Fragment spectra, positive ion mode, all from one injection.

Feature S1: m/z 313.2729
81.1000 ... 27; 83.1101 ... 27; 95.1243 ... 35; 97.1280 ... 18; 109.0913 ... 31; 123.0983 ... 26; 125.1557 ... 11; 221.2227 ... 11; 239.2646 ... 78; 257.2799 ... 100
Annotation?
Ion formula C19H37O3+; adduct and structure open. A better scan would help confirm this. Much of the strong signal is not assigned to this ion. It comes off at 23.3 min.

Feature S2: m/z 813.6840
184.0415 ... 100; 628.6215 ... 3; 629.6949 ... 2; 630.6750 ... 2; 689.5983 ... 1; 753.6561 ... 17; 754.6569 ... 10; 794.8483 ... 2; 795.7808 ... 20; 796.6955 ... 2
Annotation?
Ion formula C47H94N2O6P+; adduct and structure open. Another ion of the same compound would help confirm this. Much of the strong signal is not assigned to this ion. It comes off at 23.2 min.

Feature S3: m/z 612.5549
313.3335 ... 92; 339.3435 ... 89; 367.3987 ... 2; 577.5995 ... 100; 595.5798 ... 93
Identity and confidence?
Ion formula probably C37H74NO5+. A better scan would help confirm this. It comes off at 23.4 min.

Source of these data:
Organism or sample type: Homo sapiens
Acquired on: LTQ Orbitrap Velos
Study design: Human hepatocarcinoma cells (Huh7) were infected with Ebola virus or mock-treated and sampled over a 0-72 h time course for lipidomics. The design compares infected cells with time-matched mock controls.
Run details: method: lipidomics LC-MS/MS positive mode, LTQ Orbitrap Velos; material: hepatocarcinoma cell line cells; time: 48 h; treatment: Ebola virus infection; extract: chloroform/methanol lipid phase (MPLEx)
Dataset: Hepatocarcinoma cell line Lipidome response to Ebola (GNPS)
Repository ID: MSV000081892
